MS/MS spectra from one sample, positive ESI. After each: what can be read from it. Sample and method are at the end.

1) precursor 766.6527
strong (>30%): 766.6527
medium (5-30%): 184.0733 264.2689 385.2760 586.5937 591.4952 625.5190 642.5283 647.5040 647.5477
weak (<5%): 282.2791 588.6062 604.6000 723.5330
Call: Mass differences fit C6H10O5 to 604.6000, C6H12O6 to 586.5937. RT 7.9 min.

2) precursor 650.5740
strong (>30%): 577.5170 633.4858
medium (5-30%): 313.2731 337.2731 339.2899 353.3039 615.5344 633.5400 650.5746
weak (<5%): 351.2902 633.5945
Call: Ion formula probably C40H76NO5+. A better scan would help confirm this. RT 7.9 min.
Peak formulas, by exact mass: 650.5746 precursor; 615.5344 C40H71O4+ loss of H2O + NH3; 577.5170 C37H69O4+ loss of C3H7NO; 353.3039 C22H41O3+; 339.2899 C21H39O3+; 337.2731 C21H37O3+; 313.2731 C19H37O3+

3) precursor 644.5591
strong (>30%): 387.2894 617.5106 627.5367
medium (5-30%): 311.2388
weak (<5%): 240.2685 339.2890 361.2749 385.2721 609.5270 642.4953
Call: Ion formula probably C41H74NO4+. A better scan would help confirm this. RT 8.0 min.
Peak formulas, by exact mass: 627.5367 C41H71O4+ loss of NH3; 609.5270 C41H69O3+ loss of H2O + NH3; 387.2894 C25H39O3+; 361.2749 C23H37O3+; 311.2388 C22H31O+; 240.2685 C16H34N+

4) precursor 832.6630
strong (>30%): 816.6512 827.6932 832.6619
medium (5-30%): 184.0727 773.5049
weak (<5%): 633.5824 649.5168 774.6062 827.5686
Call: A weak lead: HexCer 42:2;O2, C48H91NO8, [M+Na]+. This ion alone may not settle the call. RT 7.9 min.
Peak formulas, by exact mass: 832.6619 precursor; 816.6512 C48H89NaO8+•

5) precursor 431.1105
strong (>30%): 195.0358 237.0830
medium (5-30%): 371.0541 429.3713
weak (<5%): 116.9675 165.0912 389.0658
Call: Tentative formulas, best first: C17H23N2O9S+, score 0.16. RT 7.9 min.

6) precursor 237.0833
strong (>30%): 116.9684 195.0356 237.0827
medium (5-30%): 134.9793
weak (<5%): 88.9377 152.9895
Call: Probably not a sample metabolite as such: calcium adduct ion, CaC8H21O3S+. RT 7.9 min.

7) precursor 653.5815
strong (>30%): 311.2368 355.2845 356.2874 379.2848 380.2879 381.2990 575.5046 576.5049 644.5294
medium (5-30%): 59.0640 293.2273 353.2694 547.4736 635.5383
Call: The ion is C39H77N2O5+. This ion alone may not settle the call. RT 8.0 min.

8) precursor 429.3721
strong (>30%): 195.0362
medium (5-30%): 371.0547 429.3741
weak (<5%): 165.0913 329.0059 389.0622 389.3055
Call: The ion is C29H49O2+. A better scan would help confirm this. Some main peaks are unassigned, so the spectrum may be mixed. RT 7.9 min.

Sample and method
Source: Rattus norvegicus
Preparation in this study: Lipid extraction from supraspinatus muscle.
Run details: material: supraspinatus muscle; setting: left shoulder; health: rotator cuff tear; time: 30 days after surgery
Study: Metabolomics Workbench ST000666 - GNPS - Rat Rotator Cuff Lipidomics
